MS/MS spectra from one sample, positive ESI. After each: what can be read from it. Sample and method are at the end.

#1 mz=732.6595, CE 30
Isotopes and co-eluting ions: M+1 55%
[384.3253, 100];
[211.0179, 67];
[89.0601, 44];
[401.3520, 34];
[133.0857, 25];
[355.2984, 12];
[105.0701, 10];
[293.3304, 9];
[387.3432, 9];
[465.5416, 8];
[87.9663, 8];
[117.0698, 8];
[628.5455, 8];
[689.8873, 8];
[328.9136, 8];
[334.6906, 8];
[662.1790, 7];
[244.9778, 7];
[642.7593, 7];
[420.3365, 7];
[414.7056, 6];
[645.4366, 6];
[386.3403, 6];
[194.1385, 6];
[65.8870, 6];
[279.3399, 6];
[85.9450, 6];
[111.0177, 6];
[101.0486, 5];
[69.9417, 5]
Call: Fragments with one fitting formula: 133.0857 C6H13O3+, 117.0698 C9H9+, 105.0701 C8H9+, 89.0601 C4H9O2+. Possible markers: 133.0857 (polyethylene glycol unit), 89.0601 (polyethylene glycol unit). RT 13.9 min.

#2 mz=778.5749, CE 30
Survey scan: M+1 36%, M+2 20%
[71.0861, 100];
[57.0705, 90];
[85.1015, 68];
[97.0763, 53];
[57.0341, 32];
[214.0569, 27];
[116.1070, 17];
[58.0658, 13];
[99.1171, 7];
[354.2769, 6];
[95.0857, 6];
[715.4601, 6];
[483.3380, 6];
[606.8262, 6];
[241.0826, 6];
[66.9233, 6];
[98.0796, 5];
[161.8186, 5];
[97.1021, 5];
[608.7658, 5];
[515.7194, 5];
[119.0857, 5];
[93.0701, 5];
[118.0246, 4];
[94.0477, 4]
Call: Fragments with one fitting formula: 116.1070 C6H14NO+, 99.1171 C7H15+, 97.0763 C5H9N2+, 95.0857 C7H11+, 85.1015 C6H13+, 71.0861 C5H11+. RT 13.9 min.

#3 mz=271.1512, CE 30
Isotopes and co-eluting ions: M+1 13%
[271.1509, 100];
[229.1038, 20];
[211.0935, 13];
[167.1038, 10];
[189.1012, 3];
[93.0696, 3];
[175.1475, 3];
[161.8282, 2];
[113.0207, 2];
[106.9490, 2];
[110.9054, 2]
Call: Precursor loses C3H6 to 229.1038. Fragments with one fitting formula: 93.0696 C7H9+. RT 13.9 min.

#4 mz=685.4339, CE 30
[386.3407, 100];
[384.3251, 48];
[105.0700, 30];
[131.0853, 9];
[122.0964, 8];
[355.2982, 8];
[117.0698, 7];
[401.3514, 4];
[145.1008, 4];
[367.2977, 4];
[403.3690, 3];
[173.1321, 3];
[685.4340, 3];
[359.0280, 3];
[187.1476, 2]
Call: Tentative composition C42H63NaO4P+. Another ion of the same compound would help confirm this. The spectrum may be mixed. RT 13.9 min.

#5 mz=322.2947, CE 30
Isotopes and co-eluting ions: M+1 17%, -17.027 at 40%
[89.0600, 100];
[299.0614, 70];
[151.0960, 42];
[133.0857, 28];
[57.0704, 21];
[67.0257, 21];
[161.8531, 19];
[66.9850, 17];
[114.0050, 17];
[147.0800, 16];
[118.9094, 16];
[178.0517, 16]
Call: Tentative composition C17H40NO4+. The call may need more than this one scan. RT 13.9 min.

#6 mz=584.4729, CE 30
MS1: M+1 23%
[89.0600, 100] (C4H9O2+);
[133.0858, 83] (C6H13O3+);
[213.9177, 25];
[213.9304, 19];
[177.1119, 14] (C8H17O4+);
[367.3623, 10];
[360.1738, 9];
[442.7694, 9];
[56.9346, 9];
[219.0838, 9];
[68.0395, 9];
[87.0443, 9] (C4H7O2+);
[53.0831, 8];
[79.9059, 8];
[112.1257, 8]
Call: Tentative composition C30H66NO9+. The call may need more than this one scan. RT 13.9 min.
Possible structures for C30H62O9 [M+NH4]+ (probability): CCCCCCCCCCCCCCOCCOCCOCCOCCOCCOCCOCCOCCO: 0.26; other: 0.74

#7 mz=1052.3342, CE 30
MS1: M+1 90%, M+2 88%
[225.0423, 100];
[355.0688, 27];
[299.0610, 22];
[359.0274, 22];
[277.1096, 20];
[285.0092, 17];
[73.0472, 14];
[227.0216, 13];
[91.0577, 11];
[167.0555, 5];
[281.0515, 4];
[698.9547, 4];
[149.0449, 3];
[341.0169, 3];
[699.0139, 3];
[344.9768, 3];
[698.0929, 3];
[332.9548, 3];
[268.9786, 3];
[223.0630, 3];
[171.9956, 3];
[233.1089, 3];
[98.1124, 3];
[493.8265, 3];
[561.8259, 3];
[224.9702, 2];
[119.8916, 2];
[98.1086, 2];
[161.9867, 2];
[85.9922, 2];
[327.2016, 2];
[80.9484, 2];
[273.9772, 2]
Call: Reads as siloxane background ion. RT 14.0 min.

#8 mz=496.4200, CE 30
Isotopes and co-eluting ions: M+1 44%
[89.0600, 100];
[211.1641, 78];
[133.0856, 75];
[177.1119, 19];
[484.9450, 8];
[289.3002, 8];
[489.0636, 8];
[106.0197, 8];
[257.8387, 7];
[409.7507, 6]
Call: C26H58NO7+; most likely C26H54O7 as [M+NH4]+. No structure assigned. A better scan would help confirm this. RT 14.0 min.
Possible structures for C26H54O7 [M+NH4]+ (probability): 3,6,9,12,15,18-Hexaoxadotriacontan-1-ol, CCCCCCCCCCCCCCOCCOCCOCCOCCOCCOCCO: 0.28; CCCCCCCCCCCCC(C)OCCOCCOCCOCCOCCOCCO (in silico): 0.05; other: 0.67

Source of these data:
Mass spectrometer: Thermo Q Exactive HF-X Orbitrap
Study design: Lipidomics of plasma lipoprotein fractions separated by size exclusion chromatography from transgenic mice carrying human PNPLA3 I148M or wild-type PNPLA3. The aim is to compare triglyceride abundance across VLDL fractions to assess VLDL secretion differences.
Sample metadata: run type: pooled QC; method: reversed phase C30, polarity switching; material: Blood (plasma); sec fraction: QC Pool; chromatography: Reversed phase; Thermo Accucore C30 (150 x 2.1 mm, 2.6 µm)
Study: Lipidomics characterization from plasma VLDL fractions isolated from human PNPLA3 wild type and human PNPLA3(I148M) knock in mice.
